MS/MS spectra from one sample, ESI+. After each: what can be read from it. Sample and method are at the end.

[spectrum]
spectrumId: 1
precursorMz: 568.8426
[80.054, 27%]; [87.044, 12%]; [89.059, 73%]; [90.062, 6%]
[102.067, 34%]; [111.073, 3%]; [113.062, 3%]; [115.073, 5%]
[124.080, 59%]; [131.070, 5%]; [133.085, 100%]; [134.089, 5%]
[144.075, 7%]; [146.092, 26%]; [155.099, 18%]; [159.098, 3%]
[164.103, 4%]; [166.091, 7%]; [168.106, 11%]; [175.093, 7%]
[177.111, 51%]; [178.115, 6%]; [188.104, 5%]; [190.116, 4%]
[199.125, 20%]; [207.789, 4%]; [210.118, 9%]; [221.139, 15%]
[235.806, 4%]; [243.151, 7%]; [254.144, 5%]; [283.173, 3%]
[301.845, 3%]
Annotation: Small ions: 89.059 C4H9O2+, 87.044 C4H7O2+. Retention 258 s.

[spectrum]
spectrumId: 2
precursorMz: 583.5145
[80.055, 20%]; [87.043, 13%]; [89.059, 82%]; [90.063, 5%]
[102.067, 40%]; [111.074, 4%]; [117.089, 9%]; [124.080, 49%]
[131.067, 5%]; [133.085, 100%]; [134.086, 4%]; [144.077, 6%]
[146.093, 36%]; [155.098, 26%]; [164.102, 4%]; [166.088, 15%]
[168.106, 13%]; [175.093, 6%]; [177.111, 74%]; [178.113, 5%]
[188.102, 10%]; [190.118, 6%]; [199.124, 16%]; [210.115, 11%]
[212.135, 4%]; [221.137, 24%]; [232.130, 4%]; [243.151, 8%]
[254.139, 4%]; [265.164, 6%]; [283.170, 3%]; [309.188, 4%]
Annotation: Small ions: 89.059 C4H9O2+, 87.043 C4H7O2+. Retention 258 s.

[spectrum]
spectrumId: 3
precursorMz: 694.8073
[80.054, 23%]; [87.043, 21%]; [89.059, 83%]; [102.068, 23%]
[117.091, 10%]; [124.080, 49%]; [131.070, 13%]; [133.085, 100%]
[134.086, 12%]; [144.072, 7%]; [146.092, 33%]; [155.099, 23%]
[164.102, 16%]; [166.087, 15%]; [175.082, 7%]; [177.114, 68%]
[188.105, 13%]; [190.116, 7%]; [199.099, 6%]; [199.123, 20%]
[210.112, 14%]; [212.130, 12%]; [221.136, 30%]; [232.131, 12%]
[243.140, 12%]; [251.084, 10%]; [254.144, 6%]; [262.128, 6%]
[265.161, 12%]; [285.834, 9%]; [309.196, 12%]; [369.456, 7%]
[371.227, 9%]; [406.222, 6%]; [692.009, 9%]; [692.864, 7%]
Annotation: Small ions: 146.092 C5H12N3O2+, 89.059 C4H9O2+, 87.043 C4H7O2+. Retention 259 s.

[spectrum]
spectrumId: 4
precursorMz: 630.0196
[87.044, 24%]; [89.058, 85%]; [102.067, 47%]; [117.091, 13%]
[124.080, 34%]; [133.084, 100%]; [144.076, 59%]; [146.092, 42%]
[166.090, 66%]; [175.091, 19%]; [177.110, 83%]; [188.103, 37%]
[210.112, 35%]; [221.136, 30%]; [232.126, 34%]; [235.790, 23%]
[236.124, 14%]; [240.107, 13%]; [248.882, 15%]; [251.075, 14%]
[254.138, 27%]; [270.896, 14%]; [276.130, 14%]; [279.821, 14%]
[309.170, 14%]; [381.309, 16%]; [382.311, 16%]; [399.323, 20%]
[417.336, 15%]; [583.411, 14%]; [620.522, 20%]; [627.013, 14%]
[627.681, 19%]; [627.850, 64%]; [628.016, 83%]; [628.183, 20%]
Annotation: Small ions: 144.076 C5H10N3O2+, 87.044 C4H7O2+. Retention 259 s.

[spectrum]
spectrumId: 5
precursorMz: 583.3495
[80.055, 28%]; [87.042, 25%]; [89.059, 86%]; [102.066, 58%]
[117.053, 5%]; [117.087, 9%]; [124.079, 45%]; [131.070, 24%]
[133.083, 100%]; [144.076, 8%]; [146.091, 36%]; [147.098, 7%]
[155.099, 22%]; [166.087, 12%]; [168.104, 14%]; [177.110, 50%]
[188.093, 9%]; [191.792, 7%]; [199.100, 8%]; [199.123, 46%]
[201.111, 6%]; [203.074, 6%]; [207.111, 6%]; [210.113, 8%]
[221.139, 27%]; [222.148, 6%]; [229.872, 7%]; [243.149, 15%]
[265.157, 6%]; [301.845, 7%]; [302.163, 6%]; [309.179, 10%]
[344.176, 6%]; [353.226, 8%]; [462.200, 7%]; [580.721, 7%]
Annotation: Small ions: 146.091 C5H12N3O2+, 89.059 C4H9O2+. Retention 259 s.

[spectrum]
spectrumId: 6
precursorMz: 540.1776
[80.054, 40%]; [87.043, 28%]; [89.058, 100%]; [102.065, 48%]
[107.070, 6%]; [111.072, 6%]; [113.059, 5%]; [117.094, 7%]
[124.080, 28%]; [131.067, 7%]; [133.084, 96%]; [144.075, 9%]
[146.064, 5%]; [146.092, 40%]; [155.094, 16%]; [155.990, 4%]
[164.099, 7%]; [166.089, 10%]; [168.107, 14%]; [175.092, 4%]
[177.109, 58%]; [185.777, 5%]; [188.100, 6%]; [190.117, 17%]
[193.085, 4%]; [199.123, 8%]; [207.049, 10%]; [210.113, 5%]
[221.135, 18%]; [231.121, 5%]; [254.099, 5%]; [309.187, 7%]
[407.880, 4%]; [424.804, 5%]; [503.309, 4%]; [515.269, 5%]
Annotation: Small ions: 146.092 C5H12N3O2+, 107.070 C4H11O3+, 102.065 C3H8N3O+. Retention 261 s.

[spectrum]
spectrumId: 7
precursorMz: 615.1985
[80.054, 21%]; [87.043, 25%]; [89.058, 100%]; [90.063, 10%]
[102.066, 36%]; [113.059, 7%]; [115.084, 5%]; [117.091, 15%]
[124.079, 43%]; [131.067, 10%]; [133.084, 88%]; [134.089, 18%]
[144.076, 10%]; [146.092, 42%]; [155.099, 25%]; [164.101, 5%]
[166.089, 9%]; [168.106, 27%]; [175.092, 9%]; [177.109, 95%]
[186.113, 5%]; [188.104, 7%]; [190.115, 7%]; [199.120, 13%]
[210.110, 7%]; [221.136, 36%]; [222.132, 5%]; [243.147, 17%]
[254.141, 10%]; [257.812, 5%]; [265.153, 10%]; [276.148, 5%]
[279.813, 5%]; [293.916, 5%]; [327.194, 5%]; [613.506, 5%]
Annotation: Small ions: 146.092 C5H12N3O2+, 144.076 C5H10N3O2+, 87.043 C4H7O2+. Retention 261 s.

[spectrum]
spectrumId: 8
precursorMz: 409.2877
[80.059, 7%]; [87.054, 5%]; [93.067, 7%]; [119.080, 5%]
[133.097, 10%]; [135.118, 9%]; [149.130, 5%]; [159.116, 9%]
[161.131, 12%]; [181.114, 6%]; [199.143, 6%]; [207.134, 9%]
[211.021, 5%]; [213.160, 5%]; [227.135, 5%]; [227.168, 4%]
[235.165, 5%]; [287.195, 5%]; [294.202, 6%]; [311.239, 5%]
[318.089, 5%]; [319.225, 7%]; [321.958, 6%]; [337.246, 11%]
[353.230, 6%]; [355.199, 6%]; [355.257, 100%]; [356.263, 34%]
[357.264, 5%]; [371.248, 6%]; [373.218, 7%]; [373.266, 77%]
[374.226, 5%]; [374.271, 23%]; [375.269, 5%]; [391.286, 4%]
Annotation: Precursor loses 2 H2O to 373.266, 3 H2O to 355.257. Small ions: 119.080 C4H11N2O2+. Retention 265 s.

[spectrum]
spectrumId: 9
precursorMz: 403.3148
[85.066, 5%] C5H9O+; [109.097, 4%]; [111.106, 4%]; [121.102, 5%] C9H13+
[132.082, 4%] C9H10N+; [133.098, 5%] C5H13N2O2+; [144.112, 4%]; [145.099, 6%] C6H13N2O2+
[147.118, 12%] C11H15+; [149.130, 7%]; [157.101, 5%] C12H13+; [158.926, 6%]
[159.113, 5%] C7H15N2O2+; [173.132, 9%] C13H17+; [183.113, 5%] C9H15N2O2+; [184.117, 7%]
[187.143, 7%] C9H19N2O2+; [213.164, 13%] C16H21+; [215.177, 12%] C11H23N2O2+; [237.136, 5%]
[239.175, 7%]; [241.192, 5%] C13H25N2O2+; [251.025, 4%]; [253.190, 5%]
[257.183, 12%]; [259.206, 5%] C18H27O+; [271.925, 4%]; [295.223, 4%] C13H31N2O5+
[323.269, 4%] C19H35N2O2+ loss of C2H8O3; [367.299, 17%]; [382.021, 5%]; [385.241, 9%]
[385.305, 100%] C21H41N2O4+ loss of H2O; [386.307, 32%]; [387.306, 13%]; [403.313, 38%] C21H43N2O5+ (precursor)
Annotation: Ion formula probably C21H43N2O5+. This scan alone may not settle the call. Confidence 0.72. Retention 267 s.

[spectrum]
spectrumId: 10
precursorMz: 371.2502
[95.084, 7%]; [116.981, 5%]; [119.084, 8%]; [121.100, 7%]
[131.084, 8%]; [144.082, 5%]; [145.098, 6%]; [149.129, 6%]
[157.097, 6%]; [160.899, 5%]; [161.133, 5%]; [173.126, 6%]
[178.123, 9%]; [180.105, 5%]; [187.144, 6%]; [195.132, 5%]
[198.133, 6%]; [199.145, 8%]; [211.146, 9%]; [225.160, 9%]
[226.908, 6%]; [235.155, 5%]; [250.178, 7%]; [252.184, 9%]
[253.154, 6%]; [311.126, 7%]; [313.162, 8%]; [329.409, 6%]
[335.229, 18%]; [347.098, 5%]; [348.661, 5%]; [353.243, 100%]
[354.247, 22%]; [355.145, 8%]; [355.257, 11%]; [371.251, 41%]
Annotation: Precursor loses 2 H2O to 335.229. Small ions: 161.133 C12H17+. Retention 267 s.

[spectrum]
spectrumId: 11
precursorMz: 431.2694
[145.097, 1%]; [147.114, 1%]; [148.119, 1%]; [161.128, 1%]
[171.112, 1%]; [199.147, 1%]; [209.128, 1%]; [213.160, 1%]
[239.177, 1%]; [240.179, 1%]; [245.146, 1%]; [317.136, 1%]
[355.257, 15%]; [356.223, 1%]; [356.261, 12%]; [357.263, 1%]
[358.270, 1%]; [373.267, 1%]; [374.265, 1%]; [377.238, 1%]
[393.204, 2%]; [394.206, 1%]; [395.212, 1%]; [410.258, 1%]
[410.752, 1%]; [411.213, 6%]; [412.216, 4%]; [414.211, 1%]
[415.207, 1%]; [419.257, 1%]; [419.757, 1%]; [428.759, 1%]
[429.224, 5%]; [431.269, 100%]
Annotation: Ion formula probably C31H36Na+. May be an in-source fragment. Retention 272 s.

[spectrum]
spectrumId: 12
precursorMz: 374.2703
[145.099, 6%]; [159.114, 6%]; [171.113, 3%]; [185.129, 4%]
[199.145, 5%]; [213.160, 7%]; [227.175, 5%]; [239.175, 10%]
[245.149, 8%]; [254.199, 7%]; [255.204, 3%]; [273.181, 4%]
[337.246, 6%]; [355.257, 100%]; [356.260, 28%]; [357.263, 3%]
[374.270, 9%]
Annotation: Ion formula probably C23H36NO3+. This scan alone may not settle the call. Some main peaks are unassigned, so the spectrum may be mixed. Retention 273 s.

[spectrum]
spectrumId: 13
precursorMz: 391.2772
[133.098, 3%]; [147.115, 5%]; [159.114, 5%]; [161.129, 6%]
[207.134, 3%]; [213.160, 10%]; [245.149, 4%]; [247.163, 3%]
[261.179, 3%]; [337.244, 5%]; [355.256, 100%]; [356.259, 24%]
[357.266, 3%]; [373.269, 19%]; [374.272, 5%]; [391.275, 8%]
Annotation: Precursor loses H2O to 373.269, 2 H2O to 355.256. Retention 274 s.

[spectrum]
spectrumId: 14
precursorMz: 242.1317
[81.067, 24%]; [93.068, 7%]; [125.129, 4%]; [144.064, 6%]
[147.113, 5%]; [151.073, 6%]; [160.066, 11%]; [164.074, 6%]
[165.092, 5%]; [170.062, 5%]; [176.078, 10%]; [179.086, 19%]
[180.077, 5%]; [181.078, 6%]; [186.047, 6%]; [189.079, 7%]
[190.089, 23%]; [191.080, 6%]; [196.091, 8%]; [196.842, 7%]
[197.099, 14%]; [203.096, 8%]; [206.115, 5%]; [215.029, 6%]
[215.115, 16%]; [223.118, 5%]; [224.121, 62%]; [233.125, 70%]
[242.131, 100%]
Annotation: Precursor loses H2O to 224.121, C2H6O to 196.091. Retention 274 s.

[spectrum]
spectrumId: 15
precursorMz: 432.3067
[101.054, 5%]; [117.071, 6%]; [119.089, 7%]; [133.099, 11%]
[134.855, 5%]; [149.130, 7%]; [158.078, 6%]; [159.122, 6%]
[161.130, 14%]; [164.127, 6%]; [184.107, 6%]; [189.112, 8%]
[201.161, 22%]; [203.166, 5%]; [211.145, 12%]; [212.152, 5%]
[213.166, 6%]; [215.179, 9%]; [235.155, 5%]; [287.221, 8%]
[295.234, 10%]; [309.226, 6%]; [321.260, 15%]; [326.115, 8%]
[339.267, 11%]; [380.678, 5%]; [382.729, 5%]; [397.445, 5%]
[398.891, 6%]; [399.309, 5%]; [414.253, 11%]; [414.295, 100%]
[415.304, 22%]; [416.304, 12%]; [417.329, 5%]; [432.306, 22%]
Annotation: Precursor loses H2O to 414.295. Tentative formulas, best first: C21H42N3O6+ (63% of fragment height). The first would be C21H41N3O6 as [M+H]+. Assuming C21H42N3O6+: fragments: 414.295 C21H40N3O5+, 339.267 C19H35N2O3+, 287.221 C16H31O4+, 235.155 C11H23O5+, 215.179 C16H23+, 213.166 C16H21+, 211.145 C11H19N2O2+, 201.161 C10H21N2O2+, 189.112 C9H17O4+, 184.107 C8H14N3O2+, 164.127 C7H18NO3+, 161.130 C7H17N2O2+, 117.071 C9H9+. Retention 280 s.

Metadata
Organism: Homo sapiens
Mass spectrometer: impact
Time: day 12
Method: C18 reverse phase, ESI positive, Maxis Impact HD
Extract: ethanol-water (9:1)
Material: feces
Clinical group: healthy
Dataset: Malawi Legume Study
Accession: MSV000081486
